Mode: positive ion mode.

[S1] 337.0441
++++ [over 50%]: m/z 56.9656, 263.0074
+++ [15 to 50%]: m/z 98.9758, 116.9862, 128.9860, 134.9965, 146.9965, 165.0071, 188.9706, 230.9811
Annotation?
Reads as calcium adduct ion (CaC10H17O10+). Confidence 0.92. Energy setting: 27.5.

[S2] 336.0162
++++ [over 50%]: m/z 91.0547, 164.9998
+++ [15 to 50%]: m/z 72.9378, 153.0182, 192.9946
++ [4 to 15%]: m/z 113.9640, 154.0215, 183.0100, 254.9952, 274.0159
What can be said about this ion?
Reads as iron adduct ion (FeC13H14NO6+). Confidence 0.72. Energy setting: 27.5.

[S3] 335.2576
++++ [over 50%]: m/z 67.0550 [C5H7+], 79.0549 [C6H7+], 81.0705 [C6H9+], 93.0703 [C7H9+], 95.0860 [C7H11+], 335.2582 [C21H35O3+ (precursor)]
+++ [15 to 50%]: m/z 55.0550 [C4H7+], 91.0547 [C7H7+], 107.0858 [C8H11+], 109.1015 [C8H13+]
Identity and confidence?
Tentatively the lipid MG 18:3 (C21H36O4, [M+H-H2O]+). Confidence 0.60. Energy setting: 27.5.

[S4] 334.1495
++++ [over 50%]: m/z 126.0914 [C7H12NO+], 153.0182 [C7H5O4+ loss of C7H19NO4], 154.0862 [C8H12NO2+ loss of C6H12O6], 172.0968 [C8H14NO3+ loss of C6H10O5]
+++ [15 to 50%]: m/z 81.0704 [C6H9+], 85.0291 [C4H5O2+], 127.0757 [C7H11O2+], 136.0755 [C8H10NO+ loss of C6H14O7], 155.0701 [C8H11O3+ loss of C6H13NO5], 288.0869
Best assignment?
Likely formula C14H23NO8 ([M+H]+, ion C14H24NO8+). Confidence 0.73. Energy setting: 27.5.

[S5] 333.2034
++++ [over 50%]: m/z 333.2034 [C18H30NaO4+ (precursor)]
++ [4 to 15%]: m/z 81.0705 [C6H9+]
+ [up to 4%]: m/z 67.0549 [C5H7+], 79.0548 [C6H7+], 87.0446 [C4H7O2+], 91.0548 [C7H7+], 93.0704 [C7H9+], 98.9845, 105.0702 [C8H9+], 285.1009
Identity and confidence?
Ion formula probably C18H30NaO4+. Confidence 0.57. Energy setting: 27.5.

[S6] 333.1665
++++ [over 50%]: m/z 259.1190 [C13H15N4O2+ loss of C2H6N2O], 291.1450 [C14H19N4O3+ loss of CH2N2], 302.1244 [C14H16N5O3+ loss of CH5N], 333.1666 [C15H21N6O3+ (precursor)]
+++ [15 to 50%]: m/z 132.0444 [C8H6NO+], 245.0920 [C13H13N2O3+ loss of C2H8N4]
++ [4 to 15%]: m/z 111.0555 [C5H7N2O+], 151.0613 [C6H7N4O+ loss of C9H14N2O2], 164.0706 [C9H10NO2+ loss of C6H11N5O], 202.0969 [C11H12N3O+ loss of C4H9N3O2]
What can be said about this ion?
Ion formula probably C15H21N6O3+. Confidence 0.71. Energy setting: 27.5.

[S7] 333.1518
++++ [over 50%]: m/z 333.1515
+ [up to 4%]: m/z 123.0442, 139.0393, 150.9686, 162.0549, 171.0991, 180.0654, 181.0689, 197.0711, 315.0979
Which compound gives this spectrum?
Precursor loses C6H10O5 to 171.0991. Fragments with one fitting formula: 139.0393 C7H7O3+, 123.0442 C7H7O2+. Energy setting: 27.5.

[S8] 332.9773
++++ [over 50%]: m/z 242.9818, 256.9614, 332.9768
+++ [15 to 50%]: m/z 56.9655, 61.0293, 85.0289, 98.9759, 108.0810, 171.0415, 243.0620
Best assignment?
Fragments with one fitting formula: 108.0810 C7H10N+. Energy setting: 27.5.

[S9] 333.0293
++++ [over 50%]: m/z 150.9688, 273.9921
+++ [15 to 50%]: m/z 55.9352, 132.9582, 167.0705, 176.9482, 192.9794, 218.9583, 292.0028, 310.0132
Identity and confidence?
Fragments with one fitting formula: 167.0705 C9H11O3+. Energy setting: 27.5.

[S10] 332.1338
++++ [over 50%]: m/z 108.0811 [C7H10N+], 152.0706 [C8H10NO2+ loss of C6H12O6], 332.1339 [C14H22NO8+ (precursor)]
+++ [15 to 50%]: m/z 124.0759 [C7H10NO+], 314.1232 [C14H20NO7+ loss of H2O]
++ [4 to 15%]: m/z 69.0342 [C4H5O+], 85.0290 [C4H5O2+], 134.0601 [C8H8NO+ loss of C6H14O7], 136.0757 [C8H10NO+ loss of C6H12O7], 170.0812 [C8H12NO3+ loss of C6H10O5]
What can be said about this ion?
Tentatively Pyridoxine + O-Hex, Cc1ncc(COC2OC(CO)C(O)C(O)C2O)c(CO)c1O or a related isomer (C14H21NO8, [M+H]+). Class: Pyridines and derivatives. Confidence 0.68. Energy setting: 27.5.
Candidates for C14H21NO8 [M+H]+, with the chance of each: Pyridoxine + O-Hex, Cc1ncc(COC2OC(CO)C(O)C(O)C2O)c(CO)c1O 24%; Cc1ncc(COCC2OC(O)C(O)C(O)C2O)c(CO)c1O 6%; Cc1ncc(COC2(CO)OC(CO)C(O)C2O)c(CO)c1O 4%; other 66%

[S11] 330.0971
++++ [over 50%]: m/z 295.0600 [C17H11O5+ loss of H2O + NH3], 313.0696
+++ [15 to 50%]: m/z 121.0286 [C7H5O2+], 148.0757, 153.0182 [C7H5O4+ loss of C10H11NO2], 163.0390 [C9H7O3+ loss of C8H9NO3], 176.0707 [C10H10NO2+ loss of C7H6O4], 267.0650 [C16H11O4+ loss of CH5NO2], 287.0544 [C15H11O6+ loss of C2H5N], 313.0336
Identity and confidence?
Ion formula C17H16NO6+; adduct and structure open. Confidence 0.96. Energy setting: 27.5.

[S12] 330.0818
++++ [over 50%]: m/z 98.9847, 330.0817 [C13H16NO9+ (precursor)]
+++ [15 to 50%]: m/z 150.0549 [C8H8NO2+ loss of C5H8O7], 162.0548 [C9H8NO2+ loss of C4H8O7], 168.0655 [C8H10NO3+ loss of C5H6O6], 179.0343 [C9H7O4+ loss of C4H9NO5], 180.0654 [C9H10NO3+ loss of C4H6O6], 206.0448 [C10H8NO4+ loss of C3H8O5], 223.0423, 240.0867 [C11H14NO5+ loss of C2H2O4]
Annotation?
Ion formula probably C13H16NO9+. Confidence 0.86. Energy setting: 27.5.

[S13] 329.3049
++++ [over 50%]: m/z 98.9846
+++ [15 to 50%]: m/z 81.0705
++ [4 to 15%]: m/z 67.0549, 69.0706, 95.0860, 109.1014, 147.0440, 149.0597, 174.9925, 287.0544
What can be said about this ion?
Likely formula C20H40O3 ([M+H]+, ion C20H41O3+). Much of the strong signal is not assigned to this ion. Energy setting: 27.5.

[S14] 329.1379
++++ [over 50%]: m/z 121.0286 [C7H5O2+]
+++ [15 to 50%]: m/z 98.9846
++ [4 to 15%]: m/z 111.0443 [C6H7O2+]
Best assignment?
Ion formula probably C19H21O5+. Confidence 0.80. Energy setting: 27.5.

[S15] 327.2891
++++ [over 50%]: m/z 81.0705 [C6H9+], 98.9846
+++ [15 to 50%]: m/z 69.0706 [C5H9+], 93.0704 [C7H9+], 95.0860 [C7H11+], 109.1014 [C8H13+]
++ [4 to 15%]: m/z 67.0549 [C5H7+], 107.0858 [C8H11+], 111.0807 [C7H11O+], 123.1171 [C9H15+]
Identity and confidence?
Likely formula C20H38O3 ([M+H]+, ion C20H39O3+). Confidence 0.87. Energy setting: 27.5.

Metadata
Source given for the study: Cheniella glauca
Mass spectrometer: Q Exactive
Dataset: Reference metabolome of Cheniella glauca, several tissues, redundant spectra removed
